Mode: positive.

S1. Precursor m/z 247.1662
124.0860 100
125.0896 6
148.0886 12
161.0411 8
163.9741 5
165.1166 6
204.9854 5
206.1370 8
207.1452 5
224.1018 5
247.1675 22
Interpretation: Best ion formula, uncertain: C12H19N6+. A better scan would help confirm this. Retention time: 846 s.
Peak assignments: 124.0860 = C6H10N3+ | 247.1675 = precursor

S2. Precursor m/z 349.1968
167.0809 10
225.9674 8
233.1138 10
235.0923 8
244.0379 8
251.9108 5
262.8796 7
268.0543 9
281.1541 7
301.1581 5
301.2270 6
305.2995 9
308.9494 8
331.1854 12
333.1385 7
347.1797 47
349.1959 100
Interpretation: Neutral losses: H2O to 331.1854. Formula candidates: C15H29N2O7+ (score 0.68, explains 39%). The first would be C15H28N2O7 as [M+H]+. If C15H29N2O7+: fragments: 331.1854 C15H27N2O6+, 235.0923 C8H15N2O6+, 233.1138 C9H17N2O5+, 167.0809 C8H11N2O2+. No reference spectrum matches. Retention time: 846 s.

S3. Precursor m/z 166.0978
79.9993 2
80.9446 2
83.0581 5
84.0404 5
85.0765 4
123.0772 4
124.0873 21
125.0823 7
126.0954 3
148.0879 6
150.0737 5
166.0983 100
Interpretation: Likely formula C8H11N3O ([M+H]+, ion C8H12N3O+). A better scan would help confirm this. Retention time: 846 s.
Peak assignments: 85.0765 = C4H9N2+ (C4H3NO lost) | 124.0873 = C6H10N3+ (C2H2O lost) | 166.0983 = precursor
Chance of each structure for C8H11N3O [M+H]+: N-(2,5-dimethylpyrimidin-4-yl)acetamide, CC(=O)Nc1nc(C)ncc1C (in silico), p=0.07 | CC(=O)Nc1cnc(C)nc1C (in silico), p=0.03 | CC(=O)Nc1nc(C)cnc1C (in silico), p=0.03 | not listed, p=0.87

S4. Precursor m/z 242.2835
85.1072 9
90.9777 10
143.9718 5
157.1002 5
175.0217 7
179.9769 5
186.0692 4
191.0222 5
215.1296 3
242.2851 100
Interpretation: Ion formula C16H36N+; adduct and structure open. Retention time: 844 s.

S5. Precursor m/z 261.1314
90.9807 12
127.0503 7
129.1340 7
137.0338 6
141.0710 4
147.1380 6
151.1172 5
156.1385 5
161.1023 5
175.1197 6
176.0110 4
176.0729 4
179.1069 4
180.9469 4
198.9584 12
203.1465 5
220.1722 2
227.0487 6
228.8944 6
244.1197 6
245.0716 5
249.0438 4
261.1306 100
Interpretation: Small ions: 156.1385 C9H18NO+, 147.1380 C8H19O2+. No formula scored well. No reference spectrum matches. Retention time: 844 s.

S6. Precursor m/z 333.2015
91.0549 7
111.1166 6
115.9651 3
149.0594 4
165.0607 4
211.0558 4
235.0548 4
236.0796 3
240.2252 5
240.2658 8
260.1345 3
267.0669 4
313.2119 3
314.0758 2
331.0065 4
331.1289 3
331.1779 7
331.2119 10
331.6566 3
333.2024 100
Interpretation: Small ions: 111.1166 C8H15+, 91.0549 C7H7+. Commonly read as 91.0549 (benzyl or tropylium), though other structures fit. No formula scored well. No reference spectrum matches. Retention time: 843 s.

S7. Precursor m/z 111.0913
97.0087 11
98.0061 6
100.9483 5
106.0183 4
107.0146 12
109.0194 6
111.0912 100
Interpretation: Best ion formula, uncertain: C6H11N2+. Retention time: 845 s.

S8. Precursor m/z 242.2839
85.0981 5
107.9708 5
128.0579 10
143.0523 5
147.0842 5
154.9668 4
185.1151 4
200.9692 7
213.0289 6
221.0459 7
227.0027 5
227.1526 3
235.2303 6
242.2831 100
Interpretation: Best ion formula, uncertain: C16H36N+. Retention time: 843 s.

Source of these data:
Acquired on: maXis
This injection: run type: blank
Dataset: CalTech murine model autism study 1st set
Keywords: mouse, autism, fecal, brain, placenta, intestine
